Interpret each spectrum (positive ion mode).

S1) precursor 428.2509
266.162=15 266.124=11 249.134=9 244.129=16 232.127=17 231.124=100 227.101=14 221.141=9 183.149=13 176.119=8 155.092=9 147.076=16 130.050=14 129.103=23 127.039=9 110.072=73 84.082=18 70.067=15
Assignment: By mass alone: 130.050 C5H8NO3+, 84.082 C5H10N+, 70.067 C4H8N+. Commonly read as 84.082 (lysine or pipecolate immonium), 70.067 (proline immonium), though other structures fit. Eluted at 0.5 min.

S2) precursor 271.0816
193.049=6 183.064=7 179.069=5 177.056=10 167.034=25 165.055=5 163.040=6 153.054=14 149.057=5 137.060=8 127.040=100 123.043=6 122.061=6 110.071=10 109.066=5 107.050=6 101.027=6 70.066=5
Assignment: Candidate ion formulas, none certain: C13H11N4O3+ (score 0.09, explains 96%). By mass alone: 109.066 C7H9O+, 70.066 C4H8N+. Eluted at 0.6 min.

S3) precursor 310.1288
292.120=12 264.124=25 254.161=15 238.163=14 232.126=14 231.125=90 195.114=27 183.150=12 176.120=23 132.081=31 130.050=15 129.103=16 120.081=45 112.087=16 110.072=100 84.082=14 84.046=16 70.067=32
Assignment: Ion formula C15H20NO6+; adduct and structure open. Likely class: Carboxylic acids and derivatives. This scan alone may not settle the call. (p = 0.95). Eluted at 0.5 min.
Structure candidates for C15H21NO7 [M+H-H2O]+, most likely first: O=CC(NC(Cc1ccccc1)C(=O)O)C(O)C(O)C(O)CO, p=25%; not listed, p=75%
Peaks: 70.067: C4H8N+; 84.082: C5H10N+; 120.081: C8H10N+; 130.050: C5H8NO3+; 132.081: C9H10N+; 264.124: C14H18NO4+ (CH2O2 lost); 292.120: C15H18NO5+ (H2O lost)

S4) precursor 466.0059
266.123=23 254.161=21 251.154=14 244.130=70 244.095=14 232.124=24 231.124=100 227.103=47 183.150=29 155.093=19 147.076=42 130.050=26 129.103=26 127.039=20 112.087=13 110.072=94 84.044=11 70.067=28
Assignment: By mass alone: 130.050 C5H8NO3+, 84.044 C4H6NO+, 70.067 C4H8N+. Commonly read as 70.067 (proline immonium), though other structures fit. Eluted at 0.5 min.

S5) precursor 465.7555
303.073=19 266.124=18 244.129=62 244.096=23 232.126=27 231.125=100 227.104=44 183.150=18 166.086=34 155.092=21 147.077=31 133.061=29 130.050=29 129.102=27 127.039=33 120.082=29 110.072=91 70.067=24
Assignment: By mass alone: 120.082 C8H10N+. Commonly read as 120.082 (phenylalanine immonium), though other structures fit. Eluted at 0.5 min.

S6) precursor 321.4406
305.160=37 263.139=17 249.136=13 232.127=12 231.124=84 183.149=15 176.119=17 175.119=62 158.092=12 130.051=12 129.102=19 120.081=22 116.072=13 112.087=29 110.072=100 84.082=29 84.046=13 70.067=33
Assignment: By mass alone: 116.072 C5H10NO2+, 84.082 C5H10N+, 84.046 C4H6NO+. Commonly read as 84.082 (lysine or pipecolate immonium), though other structures fit. Eluted at 0.5 min.

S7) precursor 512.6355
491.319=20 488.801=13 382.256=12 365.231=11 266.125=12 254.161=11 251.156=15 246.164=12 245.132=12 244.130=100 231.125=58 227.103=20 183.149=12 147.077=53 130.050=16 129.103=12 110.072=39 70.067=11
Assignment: By mass alone: 130.050 C5H8NO3+. Eluted at 0.4 min.

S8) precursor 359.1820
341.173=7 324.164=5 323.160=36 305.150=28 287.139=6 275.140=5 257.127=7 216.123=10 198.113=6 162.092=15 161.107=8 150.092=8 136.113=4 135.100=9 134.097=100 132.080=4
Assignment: C16H27N2O7+; most likely C16H26N2O7 as [M+H]+. No structure assigned. (p = 0.83). Eluted at 0.6 min.
Structure candidates for C16H26N2O7 [M+H]+, most likely first: O=Cc1ccc(CO)n1CCCCNCC(=O)C(O)C(O)C(O)CO (in silico), p=15%; not listed, p=85%
Peaks: 132.080: C9H10N+; 134.097: C9H12N+; 136.113: C9H14N+; 150.092: C9H12NO+; 161.107: C10H13N2+; 162.092: C10H12NO+; 198.113: C10H16NO3+; 216.123: C10H18NO4+; 275.140: C15H19N2O3+ (CH8O4 lost); 287.139: C16H19N2O3+ (H8O4 lost); 305.150: C16H21N2O4+ (3 H2O lost); 323.160: C16H23N2O5+ (2 H2O lost); 341.173: C16H25N2O6+ (H2O lost)

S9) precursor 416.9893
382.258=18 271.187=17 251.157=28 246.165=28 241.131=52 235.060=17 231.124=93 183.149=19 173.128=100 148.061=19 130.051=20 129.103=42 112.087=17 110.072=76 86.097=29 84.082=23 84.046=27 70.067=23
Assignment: By mass alone: 86.097 C5H12N+, 84.082 C5H10N+, 84.046 C4H6NO+. Commonly read as 86.097 (leucine or isoleucine immonium), 84.082 (lysine or pipecolate immonium), 84.046 (glutamate or glutamine fragment), though other structures fit. Eluted at 0.6 min.

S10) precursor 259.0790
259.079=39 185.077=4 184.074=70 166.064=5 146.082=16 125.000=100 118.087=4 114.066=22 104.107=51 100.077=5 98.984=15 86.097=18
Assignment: Unassigned. Eluted at 0.3 min.

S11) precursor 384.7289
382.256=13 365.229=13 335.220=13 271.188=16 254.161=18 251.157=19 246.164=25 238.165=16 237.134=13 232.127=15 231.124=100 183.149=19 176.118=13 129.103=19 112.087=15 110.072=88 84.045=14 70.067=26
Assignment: By mass alone: 84.045 C4H6NO+, 70.067 C4H8N+. Commonly read as 70.067 (proline immonium), though other structures fit. Eluted at 0.4 min.

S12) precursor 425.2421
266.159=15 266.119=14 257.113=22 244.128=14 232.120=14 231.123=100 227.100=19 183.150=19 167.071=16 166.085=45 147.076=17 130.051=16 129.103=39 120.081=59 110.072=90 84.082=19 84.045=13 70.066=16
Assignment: By mass alone: 120.081 C8H10N+, 84.082 C5H10N+, 84.045 C4H6NO+, 70.066 C4H8N+. Commonly read as 120.081 (phenylalanine immonium), 84.082 (lysine or pipecolate immonium), 70.066 (proline immonium), though other structures fit. Eluted at 0.5 min.

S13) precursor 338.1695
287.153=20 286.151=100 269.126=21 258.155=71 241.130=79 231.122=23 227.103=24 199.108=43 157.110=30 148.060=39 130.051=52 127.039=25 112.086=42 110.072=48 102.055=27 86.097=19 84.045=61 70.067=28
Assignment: By mass alone: 102.055 C4H8NO2+, 86.097 C5H12N+, 84.045 C4H6NO+, 70.067 C4H8N+. Commonly read as 86.097 (leucine or isoleucine immonium), 84.045 (glutamate or glutamine fragment), 70.067 (proline immonium), though other structures fit. Eluted at 0.6 min.

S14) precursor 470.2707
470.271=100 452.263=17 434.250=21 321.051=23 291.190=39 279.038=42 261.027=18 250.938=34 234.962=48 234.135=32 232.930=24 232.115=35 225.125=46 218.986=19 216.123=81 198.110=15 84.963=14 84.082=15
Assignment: Mass differences fit H2O to 452.263, 2 H2O to 434.250. By mass alone: 84.082 C5H10N+. Commonly read as 84.082 (lysine or pipecolate immonium), though other structures fit. Eluted at 0.2 min.

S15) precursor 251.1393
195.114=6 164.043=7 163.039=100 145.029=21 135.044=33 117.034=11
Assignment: [M+H]+ of C13H18N2O3, probably Caffeoyl putrescin, NCCCCNC(=O)C=Cc1ccc(O)c(O)c1. Likely class: Cinnamic acids and derivatives. (p = 0.88). Eluted at 0.5 min.
Structure candidates for C13H18N2O3 [M+H]+, most likely first: Caffeoyl putrescin, NCCCCNC(=O)C=Cc1ccc(O)c(O)c1, p=88%; not listed, p=12%
Peaks: 117.034: C8H5O+; 135.044: C8H7O2+ (piece *C=Cc1ccc(O)c(O)c1); 163.039: C9H7O3+ caffeoyl acylium; 195.114: C10H15N2O2+ (C3H4O lost)

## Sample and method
Source given for the study: food metagenome
Instrument: maXis
Preparation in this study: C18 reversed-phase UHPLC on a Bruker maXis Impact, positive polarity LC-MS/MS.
Setting: food
Material: home made stuffed peppers (cumin, salt, pepper, creamcheese, chedar cheese, mozerella cheese, bacon, jalipino peppers)
Method: maXis Impact C18 RP-UHPLC positive mode
Title: GFOP CMI workshop test data
Keywords: CMI workshop
